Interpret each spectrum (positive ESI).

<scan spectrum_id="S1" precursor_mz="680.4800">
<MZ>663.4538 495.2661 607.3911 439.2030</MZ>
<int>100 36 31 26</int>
<label>"C42H64O4P+ loss of NH3" "C30H40O4P+" "C38H56O4P+ loss of C4H11N" "C26H32O4P+"</label>
</scan>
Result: Likely Tris(2,4-di-tert-butylphenyl)phosphate, CC(C)(C)c1ccc(OP(=O)(Oc2ccc(C(C)(C)C)cc2C(C)(C)C)Oc2ccc(C(C)(C)C)cc2C(C)(C)C)c(C(C)(C)C)c1 (C42H63O4P, [M+NH4]+). Class: Organic phosphoric acids and derivatives.
Candidates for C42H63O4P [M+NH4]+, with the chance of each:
  Tris(2,4-di-tert-butylphenyl)phosphate, CC(C)(C)c1ccc(OP(=O)(Oc2ccc(C(C)(C)C)cc2C(C)(C)C)Oc2ccc(C(C)(C)C)cc2C(C)(C)C)c(C(C)(C)C)c1 (0.72)
  not listed (0.28)

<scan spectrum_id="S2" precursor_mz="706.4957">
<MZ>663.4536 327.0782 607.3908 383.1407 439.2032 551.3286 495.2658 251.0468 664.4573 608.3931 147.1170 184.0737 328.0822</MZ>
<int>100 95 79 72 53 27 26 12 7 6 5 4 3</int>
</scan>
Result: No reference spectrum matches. Candidate ion formulas, none certain: C44H69NO4P+ (score 0.18, explains 90%). By mass alone: 147.1170 C11H15+.

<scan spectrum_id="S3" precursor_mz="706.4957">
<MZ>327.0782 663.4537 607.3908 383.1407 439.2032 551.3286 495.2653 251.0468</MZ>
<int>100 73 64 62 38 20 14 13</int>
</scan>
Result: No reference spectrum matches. Candidate ion formulas, none certain: C44H69NO4P+ (score 0.18, explains 100%).

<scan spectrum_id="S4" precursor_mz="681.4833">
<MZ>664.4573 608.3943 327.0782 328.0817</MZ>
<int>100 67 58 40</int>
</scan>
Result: Ion formula probably C42H67NO4P+. The selected precursor is its M+1 isotope peak.

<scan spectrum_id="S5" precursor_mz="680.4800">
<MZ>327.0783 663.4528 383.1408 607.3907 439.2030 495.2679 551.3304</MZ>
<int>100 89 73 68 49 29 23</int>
<label>"C18H16O4P+" "C42H64O4P+ loss of NH3" "C22H24O4P+" "C38H56O4P+ loss of C4H11N" "C26H32O4P+" "" ""</label>
</scan>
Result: Ion formula probably C42H67NO4P+. Class: Organic phosphoric acids and derivatives.
Candidates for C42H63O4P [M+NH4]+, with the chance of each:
  Tris(2,4-di-tert-butylphenyl)phosphate, CC(C)(C)c1ccc(OP(=O)(Oc2ccc(C(C)(C)C)cc2C(C)(C)C)Oc2ccc(C(C)(C)C)cc2C(C)(C)C)c(C(C)(C)C)c1 (0.19)
  tris[4-(2,4,4-trimethylpentan-2-yl)phenyl] phosphate, CC(C)(C)CC(C)(C)c1ccc(OP(=O)(Oc2ccc(C(C)(C)CC(C)(C)C)cc2)Oc2ccc(C(C)(C)CC(C)(C)C)cc2)cc1 (0.04)
  tris(3,5-ditert-butylphenyl) phosphate, CC(C)(C)c1cc(OP(=O)(Oc2cc(C(C)(C)C)cc(C(C)(C)C)c2)Oc2cc(C(C)(C)C)cc(C(C)(C)C)c2)cc(C(C)(C)C)c1 (0.03)
  not listed (0.74)

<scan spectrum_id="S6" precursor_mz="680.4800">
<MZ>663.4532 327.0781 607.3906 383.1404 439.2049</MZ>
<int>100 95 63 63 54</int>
<label>"C42H64O4P+ loss of NH3" "C18H16O4P+" "C38H56O4P+ loss of C4H11N" "C22H24O4P+" ""</label>
</scan>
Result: Ion formula probably C42H67NO4P+. Class: Organic phosphoric acids and derivatives.
Candidates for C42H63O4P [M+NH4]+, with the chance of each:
  Tris(2,4-di-tert-butylphenyl)phosphate, CC(C)(C)c1ccc(OP(=O)(Oc2ccc(C(C)(C)C)cc2C(C)(C)C)Oc2ccc(C(C)(C)C)cc2C(C)(C)C)c(C(C)(C)C)c1 (0.19)
  tris[4-(2,4,4-trimethylpentan-2-yl)phenyl] phosphate, CC(C)(C)CC(C)(C)c1ccc(OP(=O)(Oc2ccc(C(C)(C)CC(C)(C)C)cc2)Oc2ccc(C(C)(C)CC(C)(C)C)cc2)cc1 (0.04)
  tris(3,5-ditert-butylphenyl) phosphate, CC(C)(C)c1cc(OP(=O)(Oc2cc(C(C)(C)C)cc(C(C)(C)C)c2)Oc2cc(C(C)(C)C)cc(C(C)(C)C)c2)cc(C(C)(C)C)c1 (0.03)
  not listed (0.74)

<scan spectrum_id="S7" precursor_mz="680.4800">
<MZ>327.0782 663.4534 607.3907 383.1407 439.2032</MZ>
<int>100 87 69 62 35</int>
<label>"C18H16O4P+" "C42H64O4P+ loss of NH3" "C38H56O4P+ loss of C4H11N" "C22H24O4P+" "C26H32O4P+"</label>
</scan>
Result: Ion formula probably C42H67NO4P+. Class: Organic phosphoric acids and derivatives.
Candidates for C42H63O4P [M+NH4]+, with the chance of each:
  Tris(2,4-di-tert-butylphenyl)phosphate, CC(C)(C)c1ccc(OP(=O)(Oc2ccc(C(C)(C)C)cc2C(C)(C)C)Oc2ccc(C(C)(C)C)cc2C(C)(C)C)c(C(C)(C)C)c1 (0.19)
  tris[4-(2,4,4-trimethylpentan-2-yl)phenyl] phosphate, CC(C)(C)CC(C)(C)c1ccc(OP(=O)(Oc2ccc(C(C)(C)CC(C)(C)C)cc2)Oc2ccc(C(C)(C)CC(C)(C)C)cc2)cc1 (0.04)
  tris(3,5-ditert-butylphenyl) phosphate, CC(C)(C)c1cc(OP(=O)(Oc2cc(C(C)(C)C)cc(C(C)(C)C)c2)Oc2cc(C(C)(C)C)cc(C(C)(C)C)c2)cc(C(C)(C)C)c1 (0.03)
  not listed (0.74)

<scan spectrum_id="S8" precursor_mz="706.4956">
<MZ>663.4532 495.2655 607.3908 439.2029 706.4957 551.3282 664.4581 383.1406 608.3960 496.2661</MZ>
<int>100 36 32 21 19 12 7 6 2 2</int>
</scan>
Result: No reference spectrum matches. Candidate ion formulas, none certain: C44H69NO4P+ (score 0.20, explains 85%).
